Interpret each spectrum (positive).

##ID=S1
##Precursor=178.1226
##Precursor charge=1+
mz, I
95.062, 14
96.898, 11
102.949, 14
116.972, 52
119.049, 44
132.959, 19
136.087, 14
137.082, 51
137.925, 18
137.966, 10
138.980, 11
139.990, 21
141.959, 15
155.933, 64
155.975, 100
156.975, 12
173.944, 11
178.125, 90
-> Neutral losses: C3H9N to 119.049. Low-mass fragments fit 136.087 C7H10N3+. Retention 10.9 min.

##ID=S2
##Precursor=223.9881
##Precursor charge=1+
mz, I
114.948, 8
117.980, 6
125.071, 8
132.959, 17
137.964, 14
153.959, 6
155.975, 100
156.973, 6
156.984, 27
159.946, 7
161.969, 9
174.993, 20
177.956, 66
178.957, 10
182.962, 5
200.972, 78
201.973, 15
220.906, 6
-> Reads as inorganic or metal-containing ion. Retention 11.0 min.

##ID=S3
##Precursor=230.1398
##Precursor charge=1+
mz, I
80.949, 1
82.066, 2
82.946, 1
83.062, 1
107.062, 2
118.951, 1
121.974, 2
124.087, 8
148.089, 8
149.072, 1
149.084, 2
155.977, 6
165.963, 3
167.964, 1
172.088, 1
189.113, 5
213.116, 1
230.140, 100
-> Ion formula C12H16N5+; adduct and structure open. This scan alone may not settle the call. Retention 10.9 min.

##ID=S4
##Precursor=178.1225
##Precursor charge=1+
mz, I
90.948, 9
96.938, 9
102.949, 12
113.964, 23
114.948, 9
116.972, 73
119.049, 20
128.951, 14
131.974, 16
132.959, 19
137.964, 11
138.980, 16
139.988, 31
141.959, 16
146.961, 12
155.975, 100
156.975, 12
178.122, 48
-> Reads as inorganic or metal-containing ion. Retention 11.0 min.

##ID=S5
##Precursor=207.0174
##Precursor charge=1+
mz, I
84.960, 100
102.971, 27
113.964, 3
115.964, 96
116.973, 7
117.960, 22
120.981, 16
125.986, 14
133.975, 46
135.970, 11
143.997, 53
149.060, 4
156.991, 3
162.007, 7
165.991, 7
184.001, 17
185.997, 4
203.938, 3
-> Reads as inorganic or metal-containing ion. Retention 11.1 min.

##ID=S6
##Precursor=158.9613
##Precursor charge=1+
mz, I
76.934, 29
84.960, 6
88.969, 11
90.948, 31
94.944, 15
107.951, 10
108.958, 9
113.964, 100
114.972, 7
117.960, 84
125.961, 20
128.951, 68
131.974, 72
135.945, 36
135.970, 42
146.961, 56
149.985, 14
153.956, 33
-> Reads as inorganic or metal-containing ion. Retention 11.1 min.

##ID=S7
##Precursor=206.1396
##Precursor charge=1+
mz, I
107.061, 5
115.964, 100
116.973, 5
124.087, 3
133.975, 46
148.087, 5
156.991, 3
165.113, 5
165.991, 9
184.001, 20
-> Ion formula C10H16N5+; adduct and structure open. This scan alone may not settle the call. Some main peaks are unassigned, so the spectrum may be mixed. Retention 10.9 min.

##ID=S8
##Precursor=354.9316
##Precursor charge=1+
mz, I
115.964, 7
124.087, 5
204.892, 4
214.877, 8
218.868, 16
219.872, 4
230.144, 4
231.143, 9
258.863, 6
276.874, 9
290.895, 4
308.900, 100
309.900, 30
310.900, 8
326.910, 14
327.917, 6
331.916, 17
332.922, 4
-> Reads as inorganic or metal-containing ion. Retention 11.0 min.

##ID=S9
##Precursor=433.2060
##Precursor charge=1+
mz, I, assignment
83.050, 6, C5H7O+
101.060, 3, 
111.044, 13, C6H7O2+
127.076, 4, C7H11O2+
129.055, 4, C6H9O3+
155.070, 100, C8H11O3+
156.074, 10, 
173.081, 23, C8H13O4+
174.084, 2, 
217.107, 15, C10H17O5+
218.111, 2, 
261.133, 2, 
389.181, 8, C18H29O9+ (C2H4O lost)
433.206, 36, C20H33O10+ (precursor)
-> Tentatively 1,4,7,14,17,20-hexaoxacyclohexacosane-8,13,21,26-tetrone, O=C1CCCCC(=O)OCCOCCOC(=O)CCCCC(=O)OCCOCCO1 (C20H32O10, [M+H]+). Class: Carboxylic acids and derivatives. Retention 11.0 min.
Possible structures for C20H32O10 [M+H]+ (probability): 1,4,7,14,17,20-hexaoxacyclohexacosane-8,13,21,26-tetrone, O=C1CCCCC(=O)OCCOCCOC(=O)CCCCC(=O)OCCOCCO1 0.67; not listed 0.33

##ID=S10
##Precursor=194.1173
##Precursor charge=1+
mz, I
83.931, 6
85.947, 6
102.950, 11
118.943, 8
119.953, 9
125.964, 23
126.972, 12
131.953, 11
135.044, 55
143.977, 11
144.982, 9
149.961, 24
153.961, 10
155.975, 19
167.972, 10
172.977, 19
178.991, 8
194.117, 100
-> Tentative composition C11H16NO2+. Retention 10.9 min.

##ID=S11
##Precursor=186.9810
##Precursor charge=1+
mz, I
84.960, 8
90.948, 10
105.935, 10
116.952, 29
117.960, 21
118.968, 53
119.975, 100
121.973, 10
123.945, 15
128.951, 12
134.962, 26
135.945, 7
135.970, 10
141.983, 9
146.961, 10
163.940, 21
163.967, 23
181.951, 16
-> Reads as inorganic or metal-containing ion. Retention 11.1 min.

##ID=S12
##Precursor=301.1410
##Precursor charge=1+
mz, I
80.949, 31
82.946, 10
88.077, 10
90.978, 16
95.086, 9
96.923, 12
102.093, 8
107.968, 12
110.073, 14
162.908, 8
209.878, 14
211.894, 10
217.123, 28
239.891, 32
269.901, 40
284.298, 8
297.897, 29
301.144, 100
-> Low-mass fragments fit 95.086 C7H11+, 88.077 C4H10NO+. Retention 10.9 min.

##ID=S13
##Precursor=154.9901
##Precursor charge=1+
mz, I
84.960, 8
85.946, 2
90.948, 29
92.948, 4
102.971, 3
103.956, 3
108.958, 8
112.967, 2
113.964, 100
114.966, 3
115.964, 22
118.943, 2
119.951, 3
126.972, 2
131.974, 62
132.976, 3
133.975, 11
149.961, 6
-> Reads as inorganic or metal-containing ion. Retention 11.1 min.

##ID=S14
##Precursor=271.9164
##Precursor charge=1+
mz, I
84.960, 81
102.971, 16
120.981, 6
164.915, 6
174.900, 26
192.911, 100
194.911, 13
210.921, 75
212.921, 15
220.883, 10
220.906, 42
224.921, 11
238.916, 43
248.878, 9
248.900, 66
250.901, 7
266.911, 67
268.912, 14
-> Reads as inorganic or metal-containing ion. Retention 11.1 min.

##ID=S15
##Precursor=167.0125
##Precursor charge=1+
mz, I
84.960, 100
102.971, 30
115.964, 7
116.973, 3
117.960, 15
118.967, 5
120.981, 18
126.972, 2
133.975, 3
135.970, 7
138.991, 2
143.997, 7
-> Reads as inorganic or metal-containing ion. Retention 11.1 min.

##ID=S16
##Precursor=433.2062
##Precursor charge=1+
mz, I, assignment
83.050, 6, C5H7O+
111.044, 14, C6H7O2+
113.060, 2, 
127.076, 3, 
129.055, 5, C6H9O3+
155.070, 100, C8H11O3+
156.074, 10, 
173.081, 20, C8H13O4+
174.084, 2, 
199.096, 2, 
217.107, 15, C10H17O5+
261.133, 3, 
389.180, 7, C18H29O9+ (C2H4O lost)
433.206, 35, C20H33O10+ (precursor)
-> Tentatively 1,4,7,14,17,20-hexaoxacyclohexacosane-8,13,21,26-tetrone, O=C1CCCCC(=O)OCCOCCOC(=O)CCCCC(=O)OCCOCCO1 (C20H32O10, [M+H]+). Class: Carboxylic acids and derivatives. Retention 10.9 min.
Possible structures for C20H32O10 [M+H]+ (probability): 1,4,7,14,17,20-hexaoxacyclohexacosane-8,13,21,26-tetrone, O=C1CCCCC(=O)OCCOCCOC(=O)CCCCC(=O)OCCOCCO1 0.67; not listed 0.33

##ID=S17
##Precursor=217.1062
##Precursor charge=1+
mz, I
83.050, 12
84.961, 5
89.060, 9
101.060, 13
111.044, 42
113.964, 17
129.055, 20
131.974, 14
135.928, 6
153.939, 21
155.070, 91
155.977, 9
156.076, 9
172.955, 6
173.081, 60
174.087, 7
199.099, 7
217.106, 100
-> Ranked ion formulas (unconfirmed): C10H17O5+ (56% of fragment height). If right, neutral C10H16O5, [M+H]+. Under C10H17O5+: peaks explained: 173.081 C8H13O4+, 155.070 C8H11O3+, 129.055 C6H9O3+, 111.044 C6H7O2+, 101.060 C5H9O2+, 89.060 C4H9O2+, 83.050 C5H7O+. Retention 11.0 min.

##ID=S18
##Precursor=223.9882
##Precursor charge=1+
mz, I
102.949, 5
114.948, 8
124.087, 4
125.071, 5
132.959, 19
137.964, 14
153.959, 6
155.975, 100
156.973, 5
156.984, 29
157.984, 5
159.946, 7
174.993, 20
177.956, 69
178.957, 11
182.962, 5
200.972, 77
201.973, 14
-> Reads as inorganic or metal-containing ion. Retention 10.9 min.

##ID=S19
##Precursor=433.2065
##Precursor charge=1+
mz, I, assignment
83.050, 6, C5H7O+
90.977, 7, 
101.060, 3, 
111.044, 15, C6H7O2+
113.060, 3, 
127.076, 6, C7H11O2+
129.055, 5, C6H9O3+
155.070, 100, C8H11O3+
156.074, 10, 
158.964, 4, 
173.081, 20, C8H13O4+
174.083, 2, 
217.107, 15, C10H17O5+
218.110, 2, 
268.061, 2, 
345.154, 2, 
389.180, 10, C18H29O9+ (C2H4O lost)
433.206, 37, C20H33O10+ (precursor)
-> Tentatively 1,4,7,14,17,20-hexaoxacyclohexacosane-8,13,21,26-tetrone, O=C1CCCCC(=O)OCCOCCOC(=O)CCCCC(=O)OCCOCCO1 (C20H32O10, [M+H]+). Class: Carboxylic acids and derivatives. Retention 10.9 min.
Possible structures for C20H32O10 [M+H]+ (probability): 1,4,7,14,17,20-hexaoxacyclohexacosane-8,13,21,26-tetrone, O=C1CCCCC(=O)OCCOCCOC(=O)CCCCC(=O)OCCOCCO1 0.66; not listed 0.34

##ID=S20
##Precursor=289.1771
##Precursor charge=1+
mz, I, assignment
80.949, 3, 
82.946, 6, 
90.977, 9, 
110.073, 2, 
114.093, 6, 
124.087, 100, C6H10N3+ (C8H11N3O lost)
125.072, 4, 
125.091, 8, 
148.089, 5, 
158.120, 12, 
165.116, 11, C10H15NO+•
166.097, 100, C8H12N3O+ (C6H9N3 lost)
167.103, 10, 
184.891, 3, 
190.100, 2, 
231.127, 5, 
237.897, 5, 
265.891, 2, 
-> Ion C14H21N6O+, likely [M+H]+ of C14H20N6O; structure open. This scan alone may not settle the call. Retention 10.9 min.

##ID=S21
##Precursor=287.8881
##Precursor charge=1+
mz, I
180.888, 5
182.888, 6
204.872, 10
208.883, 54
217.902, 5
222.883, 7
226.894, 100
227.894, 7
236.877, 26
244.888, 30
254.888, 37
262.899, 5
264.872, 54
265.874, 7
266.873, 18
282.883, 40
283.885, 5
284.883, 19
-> Reads as inorganic or metal-containing ion. Retention 11.0 min.

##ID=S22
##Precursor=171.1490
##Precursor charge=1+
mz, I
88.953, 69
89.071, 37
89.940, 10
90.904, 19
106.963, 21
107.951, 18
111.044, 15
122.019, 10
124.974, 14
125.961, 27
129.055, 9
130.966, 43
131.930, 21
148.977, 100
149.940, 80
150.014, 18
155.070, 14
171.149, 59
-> Tentative composition C9H19N2O+. This scan alone may not settle the call. Some main peaks are unassigned, so the spectrum may be mixed. Retention 11.1 min.

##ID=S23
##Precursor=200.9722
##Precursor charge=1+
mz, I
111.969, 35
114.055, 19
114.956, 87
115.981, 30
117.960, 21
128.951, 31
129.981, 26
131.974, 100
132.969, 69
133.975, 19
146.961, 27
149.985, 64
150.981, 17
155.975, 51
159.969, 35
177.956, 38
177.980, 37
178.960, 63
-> Reads as inorganic or metal-containing ion. Retention 11.0 min.

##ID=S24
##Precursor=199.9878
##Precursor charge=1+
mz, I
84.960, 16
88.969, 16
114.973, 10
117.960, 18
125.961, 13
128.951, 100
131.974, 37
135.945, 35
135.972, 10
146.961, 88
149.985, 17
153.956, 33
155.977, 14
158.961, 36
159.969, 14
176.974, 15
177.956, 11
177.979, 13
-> Reads as inorganic or metal-containing ion. Retention 11.1 min.

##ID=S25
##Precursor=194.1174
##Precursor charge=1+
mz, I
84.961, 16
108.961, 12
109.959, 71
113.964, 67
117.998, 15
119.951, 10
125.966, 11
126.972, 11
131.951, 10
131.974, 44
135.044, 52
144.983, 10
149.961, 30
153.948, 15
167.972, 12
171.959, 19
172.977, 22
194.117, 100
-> Tentative composition C11H16NO2+. Some main peaks are unassigned, so the spectrum may be mixed. Retention 11.1 min.

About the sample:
Organism or sample type: Homo sapiens
MS platform: Q Exactive
Study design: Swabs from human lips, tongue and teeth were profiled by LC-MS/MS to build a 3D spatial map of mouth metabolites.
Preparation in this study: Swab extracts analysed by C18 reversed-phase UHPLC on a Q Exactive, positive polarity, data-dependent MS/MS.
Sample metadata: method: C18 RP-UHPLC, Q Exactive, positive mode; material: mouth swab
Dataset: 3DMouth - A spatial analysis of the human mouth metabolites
Keywords: Human, Swab, Mouth, Teeth
